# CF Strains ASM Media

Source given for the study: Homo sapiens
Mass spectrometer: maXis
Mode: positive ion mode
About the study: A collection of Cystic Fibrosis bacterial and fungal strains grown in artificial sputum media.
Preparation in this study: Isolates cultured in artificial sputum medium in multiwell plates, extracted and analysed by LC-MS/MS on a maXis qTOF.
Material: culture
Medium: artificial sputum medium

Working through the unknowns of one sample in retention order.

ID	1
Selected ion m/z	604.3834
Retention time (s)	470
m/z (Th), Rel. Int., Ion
78.881, 14, 
107.085, 11, C8H11+
108.889, 14, 
121.065, 13, C8H9O+
124.893, 12, 
137.140, 14, 
163.075, 17, C10H11O2+
177.127, 100, C12H17O+
178.129, 36, 
189.098, 12, 
203.194, 14, 
207.103, 72, 
207.129, 16, 
219.139, 26, C14H19O2+
263.166, 79, C16H23O3+
264.163, 16, 
313.168, 19, 
437.269, 13, 
Call: Ion formula probably C34H54NO8+. Confidence 0.74.

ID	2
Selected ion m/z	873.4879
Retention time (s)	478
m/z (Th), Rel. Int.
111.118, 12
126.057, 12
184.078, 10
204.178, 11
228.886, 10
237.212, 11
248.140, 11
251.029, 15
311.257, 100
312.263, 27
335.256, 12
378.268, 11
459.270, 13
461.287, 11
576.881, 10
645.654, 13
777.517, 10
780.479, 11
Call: Small ions: 111.118 C8H15+.

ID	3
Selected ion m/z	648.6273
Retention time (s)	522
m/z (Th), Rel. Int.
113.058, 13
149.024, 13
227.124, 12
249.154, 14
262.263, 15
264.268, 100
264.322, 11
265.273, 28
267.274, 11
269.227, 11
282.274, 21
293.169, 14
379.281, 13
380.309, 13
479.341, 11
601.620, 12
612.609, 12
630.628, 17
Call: Probably Cer 42:2;O2, C42H81NO3, as [M+H]+. Some main peaks are unassigned, so the spectrum may be mixed.

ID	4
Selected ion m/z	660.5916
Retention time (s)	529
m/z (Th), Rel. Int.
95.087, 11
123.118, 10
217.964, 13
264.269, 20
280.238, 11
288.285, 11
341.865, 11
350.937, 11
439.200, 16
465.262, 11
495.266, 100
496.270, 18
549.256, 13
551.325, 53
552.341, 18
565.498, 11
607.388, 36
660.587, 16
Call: Ion formula probably C42H78NO4+. Some main peaks are unassigned, so the spectrum may be mixed.

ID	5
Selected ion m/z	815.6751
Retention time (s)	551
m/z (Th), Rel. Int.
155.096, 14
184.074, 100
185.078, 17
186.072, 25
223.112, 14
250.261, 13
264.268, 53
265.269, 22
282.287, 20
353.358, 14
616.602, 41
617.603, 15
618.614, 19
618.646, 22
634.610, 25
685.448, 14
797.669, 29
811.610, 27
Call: Precursor loses H2O to 797.669.

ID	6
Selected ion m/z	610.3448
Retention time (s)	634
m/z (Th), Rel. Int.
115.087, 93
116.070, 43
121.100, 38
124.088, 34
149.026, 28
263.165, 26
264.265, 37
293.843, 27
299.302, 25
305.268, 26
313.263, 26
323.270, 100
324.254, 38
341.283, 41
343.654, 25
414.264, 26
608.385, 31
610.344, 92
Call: Small ions: 116.070 C5H10NO2+, 115.087 C5H11N2O+.

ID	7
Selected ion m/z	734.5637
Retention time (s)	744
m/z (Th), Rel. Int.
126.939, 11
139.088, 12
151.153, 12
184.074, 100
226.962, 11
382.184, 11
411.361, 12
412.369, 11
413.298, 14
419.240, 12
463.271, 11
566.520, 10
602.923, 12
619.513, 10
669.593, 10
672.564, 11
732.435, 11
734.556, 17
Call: Candidate ion formulas, none certain: C40H82NO6P2+ (81% of fragment height).

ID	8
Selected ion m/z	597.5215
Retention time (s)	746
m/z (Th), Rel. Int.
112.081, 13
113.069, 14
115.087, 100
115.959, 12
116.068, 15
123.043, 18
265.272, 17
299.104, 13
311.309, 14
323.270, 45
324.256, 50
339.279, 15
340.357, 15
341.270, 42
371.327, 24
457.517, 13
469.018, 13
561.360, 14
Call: Small ions: 115.087 C5H11N2O+. Candidate ion formulas, none certain: C35H69N2O5+ (56% of fragment height).

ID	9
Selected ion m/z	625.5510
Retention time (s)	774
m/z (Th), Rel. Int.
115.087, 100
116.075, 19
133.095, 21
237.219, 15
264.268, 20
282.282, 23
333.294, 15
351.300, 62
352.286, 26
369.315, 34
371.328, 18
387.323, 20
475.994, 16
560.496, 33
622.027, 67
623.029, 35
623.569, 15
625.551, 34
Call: Ion formula probably C37H73N2O5+.

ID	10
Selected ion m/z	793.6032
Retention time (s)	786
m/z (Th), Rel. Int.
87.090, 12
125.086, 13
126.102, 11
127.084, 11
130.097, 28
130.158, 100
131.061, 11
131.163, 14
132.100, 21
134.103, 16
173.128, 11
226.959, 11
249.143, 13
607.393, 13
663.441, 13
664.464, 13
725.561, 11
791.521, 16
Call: Small ions: 130.158 C8H20N+, 87.090 C4H11N2+.
